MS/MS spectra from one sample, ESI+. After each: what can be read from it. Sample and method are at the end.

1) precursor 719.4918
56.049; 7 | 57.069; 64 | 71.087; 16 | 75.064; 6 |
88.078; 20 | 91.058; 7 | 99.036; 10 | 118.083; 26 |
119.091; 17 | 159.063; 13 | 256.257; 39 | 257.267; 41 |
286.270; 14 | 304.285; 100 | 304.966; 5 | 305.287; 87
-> Low-mass fragments fit 57.069 C4H9+, 56.049 C3H6N+. Formula: undetermined. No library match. RT = 1555 s

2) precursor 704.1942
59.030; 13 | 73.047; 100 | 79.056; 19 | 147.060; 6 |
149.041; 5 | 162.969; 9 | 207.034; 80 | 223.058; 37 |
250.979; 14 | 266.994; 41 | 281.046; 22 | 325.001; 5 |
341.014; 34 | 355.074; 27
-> Reads as siloxane background ion. RT = 1747 s

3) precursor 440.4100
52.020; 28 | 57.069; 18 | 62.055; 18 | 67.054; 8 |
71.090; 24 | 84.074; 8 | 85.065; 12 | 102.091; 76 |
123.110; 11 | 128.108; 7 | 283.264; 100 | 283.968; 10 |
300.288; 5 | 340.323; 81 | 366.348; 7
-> Tentative composition C27H54NO3+. The call may need more than this one scan. RT = 1750 s.
Assigned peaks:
57.069: C4H9+
67.054: C5H7+
85.065: C5H9O+
102.091: C5H12NO+
283.264: C18H35O2+
300.288: C18H38NO2+

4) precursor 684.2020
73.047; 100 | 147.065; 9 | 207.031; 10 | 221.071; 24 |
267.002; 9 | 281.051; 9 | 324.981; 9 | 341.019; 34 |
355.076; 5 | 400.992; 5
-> Reads as siloxane background ion. RT = 1795 s

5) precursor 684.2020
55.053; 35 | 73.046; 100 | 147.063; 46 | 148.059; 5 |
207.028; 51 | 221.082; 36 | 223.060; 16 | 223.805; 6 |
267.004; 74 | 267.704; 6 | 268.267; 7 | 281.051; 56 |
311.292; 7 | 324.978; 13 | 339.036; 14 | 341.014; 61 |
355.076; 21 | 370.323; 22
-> Reads as siloxane background ion. RT = 1745 s

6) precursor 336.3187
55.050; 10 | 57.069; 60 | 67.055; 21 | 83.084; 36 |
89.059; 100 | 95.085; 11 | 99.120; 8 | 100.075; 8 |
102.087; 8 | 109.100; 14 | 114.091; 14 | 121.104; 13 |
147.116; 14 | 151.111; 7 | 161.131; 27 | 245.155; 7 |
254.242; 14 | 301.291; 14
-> Low-mass fragments fit 95.085 C7H11+, 89.059 C4H9O2+, 67.055 C5H7+, 57.069 C4H9+. Possible markers: 89.059 (polyethylene glycol unit). Formula: undetermined. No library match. RT = 1680 s

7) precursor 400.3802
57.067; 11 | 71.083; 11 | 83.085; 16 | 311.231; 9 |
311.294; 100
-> Ion C24H50NO3+, likely [M]+ of C24H50NO3; structure open. RT = 1838 s.
Structure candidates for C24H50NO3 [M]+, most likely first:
2-hydroxyethyl-dimethyl-(2-octadecanoyloxyethyl)azanium, CCCCCCCCCCCCCCCCCC(=O)OCC[N+](C)(C)CCO, p=0.49
something else, p=0.51
Assigned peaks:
83.085: C6H11+
311.294: C20H39O2+

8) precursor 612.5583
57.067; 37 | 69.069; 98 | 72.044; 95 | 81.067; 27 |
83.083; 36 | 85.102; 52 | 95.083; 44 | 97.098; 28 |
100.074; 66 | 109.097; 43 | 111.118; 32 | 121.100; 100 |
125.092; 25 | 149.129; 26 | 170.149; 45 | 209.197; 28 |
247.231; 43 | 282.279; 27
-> Tentative composition C37H74NO5+. RT = 1721 s

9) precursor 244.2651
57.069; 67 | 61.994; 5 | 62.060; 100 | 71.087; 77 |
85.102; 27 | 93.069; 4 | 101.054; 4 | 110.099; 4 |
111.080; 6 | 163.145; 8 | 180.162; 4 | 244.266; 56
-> Low-mass fragments fit 85.102 C6H13+, 62.060 C2H8NO+. Formula: undetermined. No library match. RT = 1489 s

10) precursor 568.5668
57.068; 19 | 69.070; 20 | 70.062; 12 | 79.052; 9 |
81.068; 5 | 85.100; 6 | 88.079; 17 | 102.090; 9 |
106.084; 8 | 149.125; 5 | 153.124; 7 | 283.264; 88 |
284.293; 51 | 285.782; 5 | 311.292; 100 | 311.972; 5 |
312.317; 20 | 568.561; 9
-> The ion is C36H74NO3+. Likely class: Fatty Acyls. A better scan would help confirm this. RT = 1799 s.
Assigned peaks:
69.070: C5H9+
283.264: C18H35O2+
284.293: C18H38NO+
311.292: C20H39O2+
568.561: precursor

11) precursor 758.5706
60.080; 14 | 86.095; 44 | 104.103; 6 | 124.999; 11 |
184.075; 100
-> Likely the lipid PC 34:2 (C42H80NO8P, [M+H]+). A better scan would help confirm this. RT = 2045 s.
Assigned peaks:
124.999: C2H6O4P+
184.075: C12H10NO+

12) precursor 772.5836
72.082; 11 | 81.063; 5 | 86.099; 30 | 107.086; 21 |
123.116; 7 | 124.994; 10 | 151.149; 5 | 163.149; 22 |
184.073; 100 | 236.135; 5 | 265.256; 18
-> The ion is C43H83NO8P+. Likely class: Glycerophospholipids. A better scan would help confirm this. RT = 2031 s.
Assigned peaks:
107.086: C8H11+
123.116: C9H15+
184.073: C5H15NO4P+

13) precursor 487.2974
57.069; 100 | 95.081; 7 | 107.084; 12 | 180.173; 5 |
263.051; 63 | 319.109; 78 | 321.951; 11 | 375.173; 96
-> Tentatively CC(C)(C)c1cc2c(c(C(C)(C)C)c1)OP(=O)(O)Oc1c(cc(C(C)(C)C)cc1C(C)(C)C)C2 (C29H43O4P, [M+H]+). Likely class: Organic phosphoric acids and derivatives. RT = 1620 s.
Structure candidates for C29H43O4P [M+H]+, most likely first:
CC(C)(C)c1cc2c(c(C(C)(C)C)c1)OP(=O)(O)Oc1c(cc(C(C)(C)C)cc1C(C)(C)C)C2, p=0.50
CC(C)(C)c1ccc2c(C(C)(C)C)c1Cc1c(C(C)(C)C)ccc(c1C(C)(C)C)OP(=O)(O)O2, p=0.04
COP1(=O)Oc2c(cc(C(C)(C)C)cc2C(C)(C)C)-c2cc(C(C)(C)C)cc(C(C)(C)C)c2O1, p=0.04
CC(C)(C)c1cc2c(c(C(C)(C)C)c1)Cc1c(cc(C(C)(C)C)cc1C(C)(C)C)OP(=O)(O)O2, p=0.04
something else, p=0.38
Assigned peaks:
57.069: C4H9+
107.084: C8H11+
319.109: C17H20O4P+
375.173: C21H28O4P+

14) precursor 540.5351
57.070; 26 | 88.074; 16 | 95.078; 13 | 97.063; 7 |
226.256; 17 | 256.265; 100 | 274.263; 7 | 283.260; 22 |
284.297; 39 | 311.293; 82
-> Tentative composition C34H70NO3+. The call may need more than this one scan. RT = 1928 s

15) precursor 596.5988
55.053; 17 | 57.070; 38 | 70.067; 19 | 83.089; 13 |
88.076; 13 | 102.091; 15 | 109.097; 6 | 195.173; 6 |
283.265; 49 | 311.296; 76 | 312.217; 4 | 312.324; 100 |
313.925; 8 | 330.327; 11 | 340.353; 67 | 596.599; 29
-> Low-mass fragments fit 88.076 C4H10NO+, 57.070 C4H9+. Formula: undetermined. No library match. RT = 2015 s

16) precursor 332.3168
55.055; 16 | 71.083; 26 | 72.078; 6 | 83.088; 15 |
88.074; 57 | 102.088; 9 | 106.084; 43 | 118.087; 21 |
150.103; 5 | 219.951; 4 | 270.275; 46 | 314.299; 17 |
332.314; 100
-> Ion C19H42NO3+, likely [M+H]+ of C19H41NO3; structure open. Some main peaks are unassigned, so the spectrum may be mixed. RT = 1500 s

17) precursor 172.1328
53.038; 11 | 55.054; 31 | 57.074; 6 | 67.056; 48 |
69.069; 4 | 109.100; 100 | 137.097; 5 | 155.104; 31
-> The ion is C9H18NO2+. A better scan would help confirm this. RT = 1669 s

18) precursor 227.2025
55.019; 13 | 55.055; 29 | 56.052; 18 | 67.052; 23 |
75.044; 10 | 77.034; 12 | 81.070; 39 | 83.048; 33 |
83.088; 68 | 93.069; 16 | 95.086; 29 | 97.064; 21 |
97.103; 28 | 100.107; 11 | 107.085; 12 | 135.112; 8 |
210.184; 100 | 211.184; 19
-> Low-mass fragments fit 95.086 C7H11+, 75.044 C3H7O2+, 55.055 C4H7+. Formula: undetermined. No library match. RT = 1517 s

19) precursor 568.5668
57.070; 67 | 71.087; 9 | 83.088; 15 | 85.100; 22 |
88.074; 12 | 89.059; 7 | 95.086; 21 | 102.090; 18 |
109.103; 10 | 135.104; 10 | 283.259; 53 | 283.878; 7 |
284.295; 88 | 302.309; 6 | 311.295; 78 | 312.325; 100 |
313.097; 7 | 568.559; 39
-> The ion is C36H74NO3+. Likely class: Fatty Acyls. A better scan would help confirm this. RT = 1723 s.
Assigned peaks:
57.070: C4H9+
85.100: C6H13+
95.086: C7H11+
284.295: C18H38NO+
311.295: C20H39O2+
312.325: C20H42NO+
568.559: precursor

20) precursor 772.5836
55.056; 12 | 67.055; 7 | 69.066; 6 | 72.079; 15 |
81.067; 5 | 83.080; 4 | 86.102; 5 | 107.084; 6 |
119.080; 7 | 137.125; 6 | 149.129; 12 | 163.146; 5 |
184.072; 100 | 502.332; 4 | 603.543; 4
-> Tentative composition C43H83NO8P+. Likely class: Glycerophospholipids. RT = 1705 s.
Assigned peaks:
67.055: C5H7+
107.084: C8H11+
184.072: C9H12O4+•

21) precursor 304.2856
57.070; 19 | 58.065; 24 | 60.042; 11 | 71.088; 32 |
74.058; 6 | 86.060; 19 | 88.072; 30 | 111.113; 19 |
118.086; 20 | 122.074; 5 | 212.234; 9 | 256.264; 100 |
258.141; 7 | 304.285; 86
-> Tentative composition C17H38NO3+. A better scan would help confirm this. RT = 1743 s.
Assigned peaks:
57.070: C4H9+
58.065: C3H8N+
86.060: C4H8NO+
118.086: C5H12NO2+
256.264: C16H34NO+
304.285: precursor

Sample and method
MS platform: 6530A Q-TOF LC/MS
Study design: Untargeted metabolomics of Vibrio cholerae grown as planktonic cells or biofilm and exposed to a sublethal dose of silver nanoparticles or left unexposed. The design has four groups (growth mode by AgNP exposure) to test whether the metabolic response depends on growth mode.
Run details: run type: pooled QC
Project: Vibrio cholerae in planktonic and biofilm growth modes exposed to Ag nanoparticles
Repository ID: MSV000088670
